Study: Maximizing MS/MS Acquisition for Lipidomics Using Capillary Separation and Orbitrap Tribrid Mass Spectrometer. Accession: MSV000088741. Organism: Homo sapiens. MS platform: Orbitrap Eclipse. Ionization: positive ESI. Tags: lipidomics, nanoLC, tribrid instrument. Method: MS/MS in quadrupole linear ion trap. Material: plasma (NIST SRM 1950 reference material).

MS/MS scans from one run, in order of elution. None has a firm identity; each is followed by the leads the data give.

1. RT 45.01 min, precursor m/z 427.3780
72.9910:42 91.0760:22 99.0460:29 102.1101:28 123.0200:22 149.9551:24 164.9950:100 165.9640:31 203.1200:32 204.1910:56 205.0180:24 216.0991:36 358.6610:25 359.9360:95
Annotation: Tentative composition C26H51O4+. Some main peaks are unassigned, so the spectrum may be mixed.

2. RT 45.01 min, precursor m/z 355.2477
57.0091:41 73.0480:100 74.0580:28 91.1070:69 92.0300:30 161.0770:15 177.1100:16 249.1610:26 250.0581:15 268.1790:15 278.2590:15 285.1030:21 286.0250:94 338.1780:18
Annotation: Reads as siloxane background ion. A better scan would help confirm this.

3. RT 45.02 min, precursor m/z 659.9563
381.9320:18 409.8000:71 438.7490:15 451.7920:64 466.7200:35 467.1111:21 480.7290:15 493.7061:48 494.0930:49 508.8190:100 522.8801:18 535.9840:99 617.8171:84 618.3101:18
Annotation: Reads as inorganic or metal-containing ion.

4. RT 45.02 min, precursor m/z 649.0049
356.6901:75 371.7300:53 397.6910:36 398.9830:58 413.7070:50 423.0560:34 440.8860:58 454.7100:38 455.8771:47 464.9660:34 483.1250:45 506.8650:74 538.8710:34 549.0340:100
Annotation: Reads as inorganic or metal-containing ion.

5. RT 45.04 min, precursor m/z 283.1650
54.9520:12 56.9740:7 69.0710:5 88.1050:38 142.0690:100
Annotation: Tentative composition C14H23N2O4+. A better scan would help confirm this. Some main peaks are unassigned, so the spectrum may be mixed.

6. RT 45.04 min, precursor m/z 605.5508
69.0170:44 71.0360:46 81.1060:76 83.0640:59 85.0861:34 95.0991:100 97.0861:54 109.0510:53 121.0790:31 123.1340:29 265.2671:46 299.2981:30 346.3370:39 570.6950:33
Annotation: Tentative composition C39H73O4+. A better scan would help confirm this.

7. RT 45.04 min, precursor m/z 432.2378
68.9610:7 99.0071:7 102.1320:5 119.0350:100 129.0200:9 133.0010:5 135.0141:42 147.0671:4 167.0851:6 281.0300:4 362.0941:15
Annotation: No annotation.

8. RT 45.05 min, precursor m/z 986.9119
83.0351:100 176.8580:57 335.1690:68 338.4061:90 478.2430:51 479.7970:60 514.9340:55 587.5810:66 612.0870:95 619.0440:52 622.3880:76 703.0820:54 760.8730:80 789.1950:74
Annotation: Tentative composition C63H120NO6+. Some main peaks are unassigned, so the spectrum may be mixed.

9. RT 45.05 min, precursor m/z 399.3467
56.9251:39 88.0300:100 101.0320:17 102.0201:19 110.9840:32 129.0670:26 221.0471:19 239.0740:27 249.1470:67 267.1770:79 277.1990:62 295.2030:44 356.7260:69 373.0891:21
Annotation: Tentative composition C24H47O4+. Some main peaks are unassigned, so the spectrum may be mixed.

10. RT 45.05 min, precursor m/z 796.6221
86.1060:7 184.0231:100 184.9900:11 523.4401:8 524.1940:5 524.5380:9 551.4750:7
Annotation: Tentative composition C46H87NO7P+.

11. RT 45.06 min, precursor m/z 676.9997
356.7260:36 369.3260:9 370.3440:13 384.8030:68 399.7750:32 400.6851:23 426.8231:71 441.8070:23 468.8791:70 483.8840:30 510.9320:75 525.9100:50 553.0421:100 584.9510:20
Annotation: Reads as inorganic or metal-containing ion.

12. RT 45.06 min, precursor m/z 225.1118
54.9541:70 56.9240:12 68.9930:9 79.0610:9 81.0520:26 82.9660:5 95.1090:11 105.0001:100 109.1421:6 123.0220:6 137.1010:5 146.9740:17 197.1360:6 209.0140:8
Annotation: Ion formula C12H17O4+; adduct and structure open. A better scan would help confirm this.

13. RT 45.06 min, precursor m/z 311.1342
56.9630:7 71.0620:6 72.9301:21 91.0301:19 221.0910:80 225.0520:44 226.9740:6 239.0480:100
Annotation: Reads as siloxane background ion. A better scan would help confirm this.

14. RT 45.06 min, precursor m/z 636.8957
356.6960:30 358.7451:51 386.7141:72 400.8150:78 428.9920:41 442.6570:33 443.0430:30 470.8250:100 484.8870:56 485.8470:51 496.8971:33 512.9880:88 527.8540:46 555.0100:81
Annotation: Reads as inorganic or metal-containing ion.

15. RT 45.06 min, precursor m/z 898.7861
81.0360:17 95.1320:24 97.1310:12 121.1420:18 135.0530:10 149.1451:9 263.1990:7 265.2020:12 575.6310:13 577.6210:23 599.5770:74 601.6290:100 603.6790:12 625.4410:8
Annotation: Ion formula C57H104NO6+; adduct and structure open.

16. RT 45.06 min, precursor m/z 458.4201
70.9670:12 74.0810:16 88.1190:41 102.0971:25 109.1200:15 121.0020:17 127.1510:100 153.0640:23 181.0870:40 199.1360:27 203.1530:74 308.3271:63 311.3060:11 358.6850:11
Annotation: Tentative composition C27H56NO4+. Some main peaks are unassigned, so the spectrum may be mixed.

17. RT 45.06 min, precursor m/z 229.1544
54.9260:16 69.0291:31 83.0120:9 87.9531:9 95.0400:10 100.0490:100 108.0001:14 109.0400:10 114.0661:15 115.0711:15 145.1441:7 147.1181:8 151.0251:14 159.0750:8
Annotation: Tentative composition C11H21N2O3+. A better scan would help confirm this. Some main peaks are unassigned, so the spectrum may be mixed.

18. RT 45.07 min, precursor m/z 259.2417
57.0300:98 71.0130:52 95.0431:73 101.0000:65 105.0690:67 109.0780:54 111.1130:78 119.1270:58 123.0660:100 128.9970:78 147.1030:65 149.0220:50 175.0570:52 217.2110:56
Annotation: No confident match or formula.

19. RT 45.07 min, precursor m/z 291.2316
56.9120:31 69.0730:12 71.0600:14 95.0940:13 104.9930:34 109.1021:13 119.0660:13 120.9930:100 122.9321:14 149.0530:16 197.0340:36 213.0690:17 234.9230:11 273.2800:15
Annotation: Not annotated.

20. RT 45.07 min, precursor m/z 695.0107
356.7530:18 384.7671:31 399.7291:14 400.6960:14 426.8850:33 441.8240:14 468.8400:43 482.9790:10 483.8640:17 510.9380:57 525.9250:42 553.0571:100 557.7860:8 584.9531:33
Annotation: Reads as inorganic or metal-containing ion.

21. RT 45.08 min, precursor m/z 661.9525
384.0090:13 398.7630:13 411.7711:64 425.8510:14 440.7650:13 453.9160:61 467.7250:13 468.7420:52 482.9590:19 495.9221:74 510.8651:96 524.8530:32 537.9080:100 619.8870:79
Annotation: Reads as inorganic or metal-containing ion.

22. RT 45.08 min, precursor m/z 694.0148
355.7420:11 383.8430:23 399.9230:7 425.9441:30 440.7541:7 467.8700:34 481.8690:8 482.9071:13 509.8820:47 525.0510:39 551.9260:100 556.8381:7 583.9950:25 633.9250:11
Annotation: Reads as inorganic or metal-containing ion.

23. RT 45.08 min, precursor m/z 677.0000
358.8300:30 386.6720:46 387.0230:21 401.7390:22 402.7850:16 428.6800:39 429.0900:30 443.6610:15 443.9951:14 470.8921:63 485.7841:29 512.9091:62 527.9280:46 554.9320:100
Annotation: Reads as inorganic or metal-containing ion.

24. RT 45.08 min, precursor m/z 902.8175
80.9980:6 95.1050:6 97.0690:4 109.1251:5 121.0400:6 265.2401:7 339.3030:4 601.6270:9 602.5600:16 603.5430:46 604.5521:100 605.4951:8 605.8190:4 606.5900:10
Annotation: Ion formula C57H108NO6+; adduct and structure open.

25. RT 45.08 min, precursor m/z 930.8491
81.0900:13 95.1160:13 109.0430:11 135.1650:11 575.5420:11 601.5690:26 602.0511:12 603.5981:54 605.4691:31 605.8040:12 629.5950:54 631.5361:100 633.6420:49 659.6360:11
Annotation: Tentative composition C59H112NO6+.

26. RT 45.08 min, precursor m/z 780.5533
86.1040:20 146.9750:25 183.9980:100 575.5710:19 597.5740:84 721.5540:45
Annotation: Tentative composition C42H80NNaO8P+. Another ion of the same compound would help confirm this.

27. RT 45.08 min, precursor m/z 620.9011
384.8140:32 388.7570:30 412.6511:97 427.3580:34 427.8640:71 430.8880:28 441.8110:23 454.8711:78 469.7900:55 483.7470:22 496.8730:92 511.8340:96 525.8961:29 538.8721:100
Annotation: Reads as inorganic or metal-containing ion.

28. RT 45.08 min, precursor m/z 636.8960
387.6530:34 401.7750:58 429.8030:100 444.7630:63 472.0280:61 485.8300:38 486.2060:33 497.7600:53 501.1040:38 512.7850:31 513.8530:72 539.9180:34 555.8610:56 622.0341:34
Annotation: Reads as inorganic or metal-containing ion.

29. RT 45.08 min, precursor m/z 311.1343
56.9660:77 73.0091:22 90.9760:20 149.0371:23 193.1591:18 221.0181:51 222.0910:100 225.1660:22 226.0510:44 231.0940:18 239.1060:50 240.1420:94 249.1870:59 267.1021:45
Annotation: Reads as siloxane background ion. A better scan would help confirm this.
